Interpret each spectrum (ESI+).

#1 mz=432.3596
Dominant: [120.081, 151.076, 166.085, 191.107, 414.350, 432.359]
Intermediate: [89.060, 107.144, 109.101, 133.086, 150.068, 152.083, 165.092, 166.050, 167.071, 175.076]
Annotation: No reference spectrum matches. Ranked ion formulas (unconfirmed): C26H46N3O2+, score 0.71. Top candidate: [M+H]+ of C26H45N3O2. Assuming C26H46N3O2+: assigned ions: 414.350 C26H44N3O+, 191.107 C12H15O2+, 175.076 C11H11O2+, 165.092 C10H13O2+, 152.083 C7H10N3O+, 151.076 C9H11O2+, 120.081 C8H10N+, 109.101 C8H13+. Mass differences fit H2O to 414.350. RT = 10.8 min

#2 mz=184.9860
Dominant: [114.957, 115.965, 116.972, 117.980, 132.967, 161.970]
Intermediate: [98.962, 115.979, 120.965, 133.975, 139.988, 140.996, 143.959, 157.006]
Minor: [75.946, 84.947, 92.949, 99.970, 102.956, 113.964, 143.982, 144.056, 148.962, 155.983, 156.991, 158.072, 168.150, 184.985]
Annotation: Reads as inorganic or metal-containing ion. RT = 11.2 min

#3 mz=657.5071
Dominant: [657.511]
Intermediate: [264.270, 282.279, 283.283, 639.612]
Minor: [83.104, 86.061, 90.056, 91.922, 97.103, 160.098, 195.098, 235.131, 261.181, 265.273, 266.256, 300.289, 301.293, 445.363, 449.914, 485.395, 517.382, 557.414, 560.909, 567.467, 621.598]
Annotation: Composition C39H70NaO6+; not identified further. Another ion of the same compound would help confirm this. RT = 11.1 min

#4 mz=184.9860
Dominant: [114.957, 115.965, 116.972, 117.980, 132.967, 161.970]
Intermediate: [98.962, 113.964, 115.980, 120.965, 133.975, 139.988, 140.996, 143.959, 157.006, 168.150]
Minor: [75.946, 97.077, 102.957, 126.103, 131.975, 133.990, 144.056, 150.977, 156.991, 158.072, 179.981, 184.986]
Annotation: Reads as inorganic or metal-containing ion. RT = 11.0 min

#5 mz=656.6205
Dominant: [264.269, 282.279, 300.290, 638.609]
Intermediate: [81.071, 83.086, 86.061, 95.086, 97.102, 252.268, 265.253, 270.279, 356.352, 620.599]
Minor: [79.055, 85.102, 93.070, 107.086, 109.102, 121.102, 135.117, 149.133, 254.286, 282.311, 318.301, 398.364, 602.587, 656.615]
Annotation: Tentatively the lipid Cer 40:0;O4 (C40H81NO5, [M+H]+). RT = 10.7 min.
Peak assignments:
  81.071 = C6H9+
  83.086 = C6H11+
  86.061 = C4H8NO+
  93.070 = C7H9+
  95.086 = C7H11+
  97.102 = C7H13+
  264.269 = C18H34N+
  265.253 = C18H33O+
  270.279 = C17H36NO+
  282.279 = C18H36NO+
  300.290 = C18H38NO2+
  620.599 = C40H78NO3+ loss of 2 H2O
  638.609 = C40H80NO4+ loss of H2O
  656.615 = C40H82NO5+ precursor

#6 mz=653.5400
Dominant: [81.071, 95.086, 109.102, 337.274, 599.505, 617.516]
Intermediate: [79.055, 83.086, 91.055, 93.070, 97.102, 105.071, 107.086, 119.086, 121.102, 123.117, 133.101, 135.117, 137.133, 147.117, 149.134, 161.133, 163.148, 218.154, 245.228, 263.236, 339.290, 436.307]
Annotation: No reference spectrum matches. No confident formula. Low-mass fragments fit 161.133 C12H17+, 149.134 C11H17+, 147.117 C11H15+, 137.133 C10H17+, 135.117 C10H15+, 133.101 C10H13+, 123.117 C9H15+, 121.102 C9H13+, 119.086 C9H11+, 109.102 C8H13+, 107.086 C8H11+, 105.071 C8H9+, 97.102 C7H13+, 95.086 C7H11+, 93.070 C7H9+, 91.055 C7H7+, 83.086 C6H11+, 81.071 C6H9+, 79.055 C6H7+. RT = 11.0 min

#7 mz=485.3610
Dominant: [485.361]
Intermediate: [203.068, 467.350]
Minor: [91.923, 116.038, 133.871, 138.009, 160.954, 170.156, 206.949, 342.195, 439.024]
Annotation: C29H50NaO4+; most likely C29H50O4 as [M+Na]+. No structure assigned. A better scan would help confirm this. RT = 11.0 min.
Ranked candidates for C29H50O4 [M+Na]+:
  CC1=C(CCC(C)(O)CCCC(C)CCCC(C)CCCC(C)C)C(=O)C2(C)OC2(C)C1=O (0.10)
  CC1=C(C)C(=O)C2(CCC(C)(O)CCCC(C)CCCC(C)CCCC(C)C)OC2(C)C1=O (0.06)
  CC1=C(C)C(=O)C(CCC(C)(O)CCCC(C)CCCC(C)CCCC(C)CO)=C(C)C1=O (0.05)
  CC1=C(C)C2(O)OC(C)(CCCC(C)CCCC(C)CCCC(C)CO)CCC2=C(C)C1=O (in silico) (0.03)
  something else (0.76)
Peak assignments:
  203.068 = C10H12NaO3+
  467.350 = C29H48NaO3+ loss of H2O
  485.361 = C29H50NaO4+ precursor

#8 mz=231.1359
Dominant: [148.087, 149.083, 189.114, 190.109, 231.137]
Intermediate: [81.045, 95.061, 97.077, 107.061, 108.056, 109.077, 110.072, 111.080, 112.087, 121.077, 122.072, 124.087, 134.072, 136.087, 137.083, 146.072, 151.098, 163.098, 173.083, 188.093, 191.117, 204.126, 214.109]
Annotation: Tentative composition C11H15N6+. Another ion of the same compound would help confirm this. RT = 11.2 min.
Peak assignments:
  81.045 = C4H5N2+ loss of C7H10N4
  95.061 = C5H7N2+ loss of C6H8N4
  97.077 = C5H9N2+ loss of C6H6N4
  107.061 = C6H7N2+ loss of C5H8N4
  108.056 = C5H6N3+ loss of C6H9N3
  109.077 = C6H9N2+ loss of C5H6N4
  110.072 = C5H8N3+ loss of C6H7N3
  112.087 = C5H10N3+ loss of C6H5N3
  121.077 = C7H9N2+ loss of C4H6N4
  122.072 = C6H8N3+ loss of C5H7N3
  124.087 = C6H10N3+ loss of C5H5N3
  134.072 = C7H8N3+ loss of C4H7N3
  136.087 = C7H10N3+ loss of C4H5N3
  137.083 = C6H9N4+ loss of C5H6N2
  146.072 = C8H8N3+ loss of C3H7N3
  148.087 = C8H10N3+ loss of C3H5N3
  149.083 = C7H9N4+ loss of C4H6N2
  151.098 = C7H11N4+ loss of C4H4N2
  163.098 = C8H11N4+ loss of C3H4N2
  173.083 = C9H9N4+ loss of C2H6N2
  189.114 = C10H13N4+ loss of CH2N2
  190.109 = C9H12N5+ loss of C2H3N
  191.117 = C9H13N5+•
  204.126 = C10H14N5+ loss of HCN
  214.109 = C11H12N5+ loss of NH3
  231.137 = C11H15N6+ precursor

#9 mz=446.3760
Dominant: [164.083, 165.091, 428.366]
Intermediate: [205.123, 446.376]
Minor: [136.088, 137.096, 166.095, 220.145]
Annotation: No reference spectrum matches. Ranked ion formulas (unconfirmed): C27H48N3O2+, score 0.63. Top candidate: [M+H]+ of C27H47N3O2. Assuming C27H48N3O2+: main product ions: 428.366 C27H46N3O+, 205.123 C13H17O2+, 165.091 C10H13O2+. Mass differences fit H2O to 428.366. RT = 11.1 min

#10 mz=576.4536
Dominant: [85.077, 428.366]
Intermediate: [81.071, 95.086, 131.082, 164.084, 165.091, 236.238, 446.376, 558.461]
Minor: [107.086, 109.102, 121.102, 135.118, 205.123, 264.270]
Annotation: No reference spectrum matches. No confident formula. Low-mass fragments fit 131.082 C5H11N2O2+, 95.086 C7H11+, 85.077 C4H9N2+, 81.071 C6H9+. RT = 10.9 min

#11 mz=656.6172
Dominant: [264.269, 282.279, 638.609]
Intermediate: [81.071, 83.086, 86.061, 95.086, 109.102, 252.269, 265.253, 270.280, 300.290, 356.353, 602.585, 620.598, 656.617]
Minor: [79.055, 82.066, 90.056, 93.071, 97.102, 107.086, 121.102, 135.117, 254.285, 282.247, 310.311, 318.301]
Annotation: Tentatively the lipid Cer 40:0;O4 (C40H81NO5, [M+H]+). RT = 10.9 min.
Peak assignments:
  81.071 = C6H9+
  82.066 = C5H8N+
  83.086 = C6H11+
  86.061 = C4H8NO+
  95.086 = C7H11+
  107.086 = C8H11+
  109.102 = C8H13+
  135.117 = C10H15+
  252.269 = C17H34N+
  264.269 = C18H34N+
  265.253 = C18H33O+
  270.280 = C17H36NO+
  282.279 = C18H36NO+
  300.290 = C18H38NO2+
  356.353 = C22H46NO2+
  620.598 = C40H78NO3+ loss of 2 H2O
  638.609 = C40H80NO4+ loss of H2O
  656.617 = C40H82NO5+ precursor

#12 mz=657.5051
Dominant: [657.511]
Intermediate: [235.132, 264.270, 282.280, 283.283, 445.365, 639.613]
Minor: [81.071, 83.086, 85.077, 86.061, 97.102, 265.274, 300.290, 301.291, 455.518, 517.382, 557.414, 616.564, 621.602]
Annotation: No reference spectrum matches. No confident formula. Low-mass fragments fit 97.102 C7H13+, 86.061 C4H8NO+, 83.086 C6H11+, 81.071 C6H9+. RT = 11.1 min

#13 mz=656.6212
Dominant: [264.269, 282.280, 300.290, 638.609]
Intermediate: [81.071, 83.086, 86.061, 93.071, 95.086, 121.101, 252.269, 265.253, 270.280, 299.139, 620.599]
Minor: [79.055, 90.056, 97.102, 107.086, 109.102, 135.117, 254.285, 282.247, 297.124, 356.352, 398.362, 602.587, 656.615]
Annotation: Tentatively the lipid Cer 40:0;O4 (C40H81NO5, [M+H]+). RT = 10.9 min.
Peak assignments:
  81.071 = C6H9+
  83.086 = C6H11+
  86.061 = C4H8NO+
  90.056 = C3H8NO2+
  93.071 = C7H9+
  95.086 = C7H11+
  97.102 = C7H13+
  121.101 = C9H13+
  252.269 = C17H34N+
  254.285 = C17H36N+
  264.269 = C18H34N+
  265.253 = C18H33O+
  270.280 = C17H36NO+
  282.280 = C18H36NO+
  300.290 = C18H38NO2+
  620.599 = C40H78NO3+ loss of 2 H2O
  638.609 = C40H80NO4+ loss of H2O
  656.615 = C40H82NO5+ precursor

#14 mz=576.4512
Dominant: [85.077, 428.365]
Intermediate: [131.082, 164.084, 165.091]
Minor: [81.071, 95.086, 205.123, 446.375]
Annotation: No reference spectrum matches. No confident formula. Low-mass fragments fit 131.082 C5H11N2O2+, 85.077 C4H9N2+. RT = 10.9 min

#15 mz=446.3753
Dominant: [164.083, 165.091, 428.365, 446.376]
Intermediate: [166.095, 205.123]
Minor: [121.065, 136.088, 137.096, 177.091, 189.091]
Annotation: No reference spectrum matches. Ranked ion formulas (unconfirmed): C27H48N3O2+, score 0.85. Top candidate: [M+H]+ of C27H47N3O2. Assuming C27H48N3O2+: peaks explained: 428.365 C27H46N3O+, 205.123 C13H17O2+, 165.091 C10H13O2+. Mass differences fit H2O to 428.365. RT = 11.0 min

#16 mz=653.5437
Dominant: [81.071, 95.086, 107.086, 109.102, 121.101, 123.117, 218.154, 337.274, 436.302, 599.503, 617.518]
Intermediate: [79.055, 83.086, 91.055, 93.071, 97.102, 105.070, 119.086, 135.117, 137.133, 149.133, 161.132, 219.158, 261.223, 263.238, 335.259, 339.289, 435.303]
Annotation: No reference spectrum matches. No confident formula. Low-mass fragments fit 149.133 C11H17+, 137.133 C10H17+, 135.117 C10H15+, 123.117 C9H15+, 121.101 C9H13+, 119.086 C9H11+, 109.102 C8H13+, 107.086 C8H11+, 105.070 C8H9+, 97.102 C7H13+, 95.086 C7H11+, 93.071 C7H9+, 91.055 C7H7+, 83.086 C6H11+, 81.071 C6H9+, 79.055 C6H7+. RT = 11.0 min

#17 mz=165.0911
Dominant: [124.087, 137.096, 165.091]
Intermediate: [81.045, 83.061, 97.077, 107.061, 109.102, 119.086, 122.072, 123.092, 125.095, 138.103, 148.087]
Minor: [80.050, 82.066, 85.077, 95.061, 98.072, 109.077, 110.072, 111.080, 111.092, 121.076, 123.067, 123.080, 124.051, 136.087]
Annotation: Tentative composition C10H13O2+. A better scan would help confirm this. RT = 10.9 min

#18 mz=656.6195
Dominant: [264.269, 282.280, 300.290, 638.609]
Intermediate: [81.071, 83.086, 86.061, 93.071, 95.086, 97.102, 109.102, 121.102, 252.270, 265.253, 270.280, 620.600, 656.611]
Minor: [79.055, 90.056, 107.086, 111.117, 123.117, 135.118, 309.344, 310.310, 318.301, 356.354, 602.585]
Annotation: Tentatively the lipid Cer 40:0;O4 (C40H81NO5, [M+H]+). RT = 11.0 min.
Peak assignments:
  79.055 = C6H7+
  81.071 = C6H9+
  83.086 = C6H11+
  86.061 = C4H8NO+
  93.071 = C7H9+
  95.086 = C7H11+
  97.102 = C7H13+
  109.102 = C8H13+
  121.102 = C9H13+
  252.270 = C17H34N+
  264.269 = C18H34N+
  265.253 = C18H33O+
  270.280 = C17H36NO+
  282.280 = C18H36NO+
  300.290 = C18H38NO2+
  356.354 = C22H46NO2+
  620.600 = C40H78NO3+ loss of 2 H2O
  638.609 = C40H80NO4+ loss of H2O

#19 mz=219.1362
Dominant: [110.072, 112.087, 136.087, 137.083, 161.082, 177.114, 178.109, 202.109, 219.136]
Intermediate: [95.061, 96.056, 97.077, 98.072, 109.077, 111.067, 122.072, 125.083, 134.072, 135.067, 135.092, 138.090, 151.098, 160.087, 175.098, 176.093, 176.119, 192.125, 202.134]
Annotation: Tentative composition C10H15N6+. RT = 11.2 min.
Peak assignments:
  95.061 = C5H7N2+ loss of C5H8N4
  96.056 = C4H6N3+ loss of C6H9N3
  97.077 = C5H9N2+ loss of C5H6N4
  98.072 = C4H8N3+ loss of C6H7N3
  109.077 = C6H9N2+ loss of C4H6N4
  110.072 = C5H8N3+ loss of C5H7N3
  111.067 = C4H7N4+ loss of C6H8N2
  112.087 = C5H10N3+ loss of C5H5N3
  122.072 = C6H8N3+ loss of C4H7N3
  125.083 = C5H9N4+ loss of C5H6N2
  134.072 = C7H8N3+ loss of C3H7N3
  135.067 = C6H7N4+ loss of C4H8N2
  135.092 = C8H11N2+ loss of C2H4N4
  136.087 = C7H10N3+ loss of C3H5N3
  137.083 = C6H9N4+ loss of C4H6N2
  151.098 = C7H11N4+ loss of C3H4N2
  160.087 = C9H10N3+ loss of CH5N3
  161.082 = C8H9N4+ loss of C2H6N2
  175.098 = C9H11N4+ loss of CH4N2
  176.093 = C8H10N5+ loss of C2H5N
  178.109 = C8H12N5+ loss of C2H3N
  192.125 = C9H14N5+ loss of HCN
  202.109 = C10H12N5+ loss of NH3
  219.136 = C10H15N6+ precursor

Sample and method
Organism: Mus musculus
Mass spectrometer: Q Exactive
Extract: methanol-water (4:1)
Time: day 96
Material: feces
Method: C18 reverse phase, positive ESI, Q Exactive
Treatment: normal chow diet (control)
Health: healthy
Title: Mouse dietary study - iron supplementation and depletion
Tags: Dietary study, iron, metals
